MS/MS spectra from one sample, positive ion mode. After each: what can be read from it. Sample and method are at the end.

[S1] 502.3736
(57.0706 130) "C4H9+"
(71.0862 427) "C5H11+"
(85.1017 248) "C6H13+"
(87.0448 72) "C4H7O2+"
(89.0602 1000)
(93.0703 111) "C7H9+"
(121.0649 384) "C8H9O+"
(133.0861 533)
(147.0804 108) "C10H11O+"
(165.0909 405) "C10H13O2+"
(169.9893 78)
(177.1121 167)
(209.1166 85)
(247.2055 235) "C17H27O+"
(291.2323 267)
(359.2045 360)
(379.4427 78)
(485.3522 91)
Result: [M+NH4]+ of C27H48O7; a weak lead is CCCCCCCCCc1ccc(OCCOCCOCCOCCOCCOCCO)cc1 or something close to it. Likely class: Benzene and substituted derivatives. Observed at 6.9 min.
Ranked candidates for C27H48O7 [M+NH4]+: 21% CCCCCCC(C)(C)c1ccc(OCCOCCOCCOCCOCCOCCO)cc1 | 14% CCCCCCCCCc1ccc(OCCOCCOCCOCCOCCOCCO)cc1 | 65% not listed

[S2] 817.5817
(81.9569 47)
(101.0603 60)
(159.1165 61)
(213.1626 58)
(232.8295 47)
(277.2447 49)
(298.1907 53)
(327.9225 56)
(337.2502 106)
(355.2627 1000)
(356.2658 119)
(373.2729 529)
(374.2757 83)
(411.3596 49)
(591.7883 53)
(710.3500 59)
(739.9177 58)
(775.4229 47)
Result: Tentative composition C48H81O10+. This scan alone may not settle the call. Observed at 5.0 min.

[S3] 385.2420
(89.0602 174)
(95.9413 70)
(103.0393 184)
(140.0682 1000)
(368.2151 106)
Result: Tentative formulas, best first: C16H34N4NaO5+ 0.58. Top candidate: [M+Na]+ of C16H34N4O5. Assuming C16H34N4NaO5+: assigned ions: 140.0682 C5H11NNaO2+, 103.0393 C4H7O3+, 89.0602 C4H9O2+. Observed at 2.5 min.

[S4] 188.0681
(80.1142 62)
(84.0814 67) "C5H10N+ (loss of C4HNaO2)"
(86.0604 98) "C4H8NO+ (loss of C5H3NaO)"
(100.0762 1000) "C5H10NO+ (loss of C4HNaO)"
(108.8453 55)
(142.1227 748)
(146.8701 61)
(188.0683 259) "C9H11NNaO2+ precursor"
Result: [M+Na]+ of C9H11NO2, probably Phenylalanine, NC(Cc1ccccc1)C(=O)O. This ion alone may not settle the call. Observed at 0.5 min.

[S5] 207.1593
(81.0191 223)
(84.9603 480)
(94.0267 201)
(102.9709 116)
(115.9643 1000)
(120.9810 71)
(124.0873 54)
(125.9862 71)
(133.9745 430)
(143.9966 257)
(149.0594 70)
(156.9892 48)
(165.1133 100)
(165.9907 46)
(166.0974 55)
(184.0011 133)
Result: Precursor loses C3H6 to 165.1133. Fragments with one fitting formula: 124.0873 C6H10N3+. Observed at 7.0 min.

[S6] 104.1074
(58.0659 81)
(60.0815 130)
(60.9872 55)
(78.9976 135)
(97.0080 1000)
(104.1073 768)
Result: Composition C5H14NO+; not identified further. Much of the strong signal is not assigned to this ion. Observed at 2.7 min.

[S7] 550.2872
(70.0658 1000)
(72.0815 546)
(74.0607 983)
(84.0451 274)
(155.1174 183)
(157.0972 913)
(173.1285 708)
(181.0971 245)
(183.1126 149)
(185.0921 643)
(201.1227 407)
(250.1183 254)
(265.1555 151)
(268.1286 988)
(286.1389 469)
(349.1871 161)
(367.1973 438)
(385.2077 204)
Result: Fragments with one fitting formula: 173.1285 C8H17N2O2+, 157.0972 C7H13N2O2+, 74.0607 C3H8NO+. Observed at 2.8 min.

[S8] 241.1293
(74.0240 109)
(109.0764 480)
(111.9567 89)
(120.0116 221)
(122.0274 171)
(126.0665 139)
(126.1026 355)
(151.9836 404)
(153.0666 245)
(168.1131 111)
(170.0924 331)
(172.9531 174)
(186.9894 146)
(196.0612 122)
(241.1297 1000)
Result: Fragments with one fitting formula: 170.0924 C7H12N3O2+, 168.1131 C8H14N3O+, 153.0666 C7H9N2O2+, 126.1026 C6H12N3+, 126.0665 C5H8N3O+, 109.0764 C6H9N2+, 74.0240 C2H4NO2+. Observed at 0.4 min.

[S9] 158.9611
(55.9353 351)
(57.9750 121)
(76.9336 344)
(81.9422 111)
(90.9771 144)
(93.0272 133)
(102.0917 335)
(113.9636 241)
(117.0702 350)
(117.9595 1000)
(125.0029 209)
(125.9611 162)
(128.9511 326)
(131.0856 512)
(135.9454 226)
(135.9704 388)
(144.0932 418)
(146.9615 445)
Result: Reads as inorganic or metal-containing ion. Observed at 5.0 min.

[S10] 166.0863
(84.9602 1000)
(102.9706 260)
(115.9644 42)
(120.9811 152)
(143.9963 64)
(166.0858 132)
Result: Composition C9H12NO2+; not identified further. Much of the strong signal is not assigned to this ion. Observed at 4.0 min.

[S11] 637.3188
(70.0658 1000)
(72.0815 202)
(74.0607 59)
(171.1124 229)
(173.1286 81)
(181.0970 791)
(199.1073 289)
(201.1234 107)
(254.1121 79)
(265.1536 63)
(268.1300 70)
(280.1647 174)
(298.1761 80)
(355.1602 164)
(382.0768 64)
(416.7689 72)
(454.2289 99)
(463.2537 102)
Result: Fragments with one fitting formula: 173.1286 C8H17N2O2+, 74.0607 C3H8NO+. Observed at 2.8 min.

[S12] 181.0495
(55.0186 122) "C3H3O+ (loss of C6H6O3)"
(56.9656 221)
(79.0548 971) "C6H7+ (loss of C3H2O4)"
(80.0582 76)
(81.0705 660) "C6H9+ (loss of C3O4)"
(95.0496 77) "C6H7O+ (loss of C3H2O3)"
(97.0652 316) "C6H9O+ (loss of C3O3)"
(97.9918 164)
(107.0496 203) "C7H7O+ (loss of C2H2O3)"
(109.0651 704) "C7H9O+ (loss of C2O3)"
(113.9645 70)
(116.9722 1000)
(134.0123 128)
(139.9879 350)
(140.0681 615)
(148.9611 90)
(153.0545 267) "C8H9O3+ (loss of CO)"
(181.0498 65) "C9H9O4+ precursor"
Result: Composition C9H9O4+; not identified further. Observed at 5.9 min.

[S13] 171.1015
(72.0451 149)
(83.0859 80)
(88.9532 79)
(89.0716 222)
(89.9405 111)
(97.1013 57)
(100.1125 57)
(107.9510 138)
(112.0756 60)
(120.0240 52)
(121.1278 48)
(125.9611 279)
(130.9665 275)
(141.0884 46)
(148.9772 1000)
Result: Composition C9H15O3+; not identified further. Much of the strong signal is not assigned to this ion. Observed at 3.3 min.

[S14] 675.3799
(69.0343 60) "C4H5O+"
(73.0291 53) "C3H5O2+"
(83.0494 57) "C5H7O+"
(87.0446 285) "C4H7O2+"
(89.0602 1000) "C4H9O2+"
(99.0443 310) "C5H7O2+"
(106.8581 49)
(111.0443 118) "C6H7O2+"
(125.0593 50) "C7H9O2+"
(133.0859 506) "C6H13O3+"
(136.9974 47)
(150.0444 41)
(155.0694 102)
(173.0799 51)
(175.0974 43) "C8H15O4+"
(177.1104 66)
Result: Tentative composition C30H59O16+. Observed at 3.1 min.

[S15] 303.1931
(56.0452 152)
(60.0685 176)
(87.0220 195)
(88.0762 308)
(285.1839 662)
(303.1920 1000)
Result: Tentative composition C17H28NaO3+. This scan alone may not settle the call. Observed at 5.8 min.

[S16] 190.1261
(56.0311 76)
(56.0338 53)
(57.0707 140) "C4H9+ (loss of C5H11NOS)"
(78.0017 169) "CH4NOS+ (loss of C8H16)"
(134.0634 301) "C5H12NOS+ (loss of C4H8)"
(139.9819 99)
(190.1259 1000) "C9H20NOS+ precursor"
Result: C9H20NOS+; most likely C9H19NOS as [M+H]+. No structure assigned. Observed at 4.1 min.

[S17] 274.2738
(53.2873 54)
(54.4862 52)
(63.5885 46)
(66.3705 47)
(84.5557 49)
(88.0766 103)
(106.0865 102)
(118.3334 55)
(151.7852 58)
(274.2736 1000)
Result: Composition C16H36NO2+; not identified further. This scan alone may not settle the call. Observed at 4.9 min.

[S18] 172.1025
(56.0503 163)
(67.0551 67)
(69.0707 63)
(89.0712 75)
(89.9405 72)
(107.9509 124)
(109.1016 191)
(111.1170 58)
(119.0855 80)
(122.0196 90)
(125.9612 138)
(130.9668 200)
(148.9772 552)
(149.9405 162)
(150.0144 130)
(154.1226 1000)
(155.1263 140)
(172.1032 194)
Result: Fragments with one fitting formula: 111.1170 C8H15+, 109.1016 C8H13+. Observed at 1.6 min.

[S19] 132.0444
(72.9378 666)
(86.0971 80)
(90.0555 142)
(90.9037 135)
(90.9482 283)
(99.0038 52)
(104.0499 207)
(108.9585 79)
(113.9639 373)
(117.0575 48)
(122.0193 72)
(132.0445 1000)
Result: Tentative composition C8H6NO+. This spectrum alone may not be enough to confirm it. Observed at 1.0 min.

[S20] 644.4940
(89.0602 1000) "C4H9O2+"
(133.0861 654) "C6H13O3+"
(140.1151 52)
(177.1125 143) "C8H17O4+"
(179.1824 50)
(187.8768 50)
(206.9818 55)
(311.0926 54)
(401.9286 60)
Result: C32H70NO11+; most likely C32H66O11 as [M+NH4]+. No structure assigned. Likely class: Organooxygen compounds. Observed at 6.9 min.
Ranked candidates for C32H66O11 [M+NH4]+: 37% CCCCCCCCCCCCOCCOCCOCCOCCOCCOCCOCCOCCOCCOCCO | 6% CC(C)CC(C)CC(CC(C)C)OCCOCCOCCOCCOCCOCCOCCOCCOCCOCCO | 4% CCCCCCCCCCC(C)OCCOCCOCCOCCOCCOCCOCCOCCOCCOCCO (in silico) | 53% not listed

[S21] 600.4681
(87.0446 107) "C4H7O2+"
(89.0603 1000) "C4H9O2+"
(107.0709 61) "C4H11O3+"
(133.0860 750) "C6H13O3+"
(177.1120 223) "C8H17O4+"
(224.0141 62)
(399.9772 61)
(415.2508 147)
(448.4773 70)
(465.2036 81)
Result: [M+NH4]+ of C30H62O10; probably Polidocanol, CCCCCCCCCCCCOCCOCCOCCOCCOCCOCCOCCOCCOCCO or a near isomer. Likely class: Organooxygen compounds. Observed at 7.0 min.
Ranked candidates for C30H62O10 [M+NH4]+: 85% Polidocanol, CCCCCCCCCCCCOCCOCCOCCOCCOCCOCCOCCOCCOCCO | 15% not listed

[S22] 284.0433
(150.0220 525) "C4H8NO3S+ (loss of C4H6O5)"
(151.0612 63) "C5H11O5+ (loss of C3H3NO3S)"
(164.9207 454)
(190.0292 70)
(192.0328 155) "C6H10NO4S+ (loss of C2H4O4)"
(196.0275 1000) "C5H10NO5S+ (loss of C3H4O3)"
Result: Tentative composition C8H14NO8S+. Observed at 0.4 min.

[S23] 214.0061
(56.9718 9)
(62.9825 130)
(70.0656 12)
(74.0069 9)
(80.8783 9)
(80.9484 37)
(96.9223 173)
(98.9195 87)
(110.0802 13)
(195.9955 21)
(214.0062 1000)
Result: Reads as inorganic or metal-containing ion. Observed at 0.3 min.

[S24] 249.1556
(112.0373 42)
(118.0865 272) "C5H12NO2+ (loss of C4H9N3O2)"
(134.0326 1000)
(191.0402 169)
(191.0768 167)
Result: Tentative composition C9H21N4O4+. This ion alone may not settle the call. Observed at 0.3 min.

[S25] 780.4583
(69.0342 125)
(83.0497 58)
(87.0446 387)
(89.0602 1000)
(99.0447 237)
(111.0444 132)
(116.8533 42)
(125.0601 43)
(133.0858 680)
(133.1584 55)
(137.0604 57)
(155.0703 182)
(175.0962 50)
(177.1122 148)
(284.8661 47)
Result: Fragments with one fitting formula: 155.0703 C8H11O3+, 137.0604 C8H9O2+, 133.0858 C6H13O3+, 111.0444 C6H7O2+, 99.0447 C5H7O2+, 89.0602 C4H9O2+, 87.0446 C4H7O2+, 83.0497 C5H7O+. Often a marker: 133.0858 (polyethylene glycol unit), 89.0602 (polyethylene glycol unit); isomers are possible. Observed at 3.2 min.

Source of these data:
Organism or sample type: Rattus norvegicus
Mass spectrometer: Q Exactive
Method: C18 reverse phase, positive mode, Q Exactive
Extract: methanol-water methanol-water (4:1)
Sleep: ad libitum
Latitude and longitude as deposited: 42.06 N, 87.67 W
Time: time point 4
Treatment: control diet
Material: blood plasma
Strain: Sprague Dawley
Dataset: ONR Primary - Stool and Plasma
Accession: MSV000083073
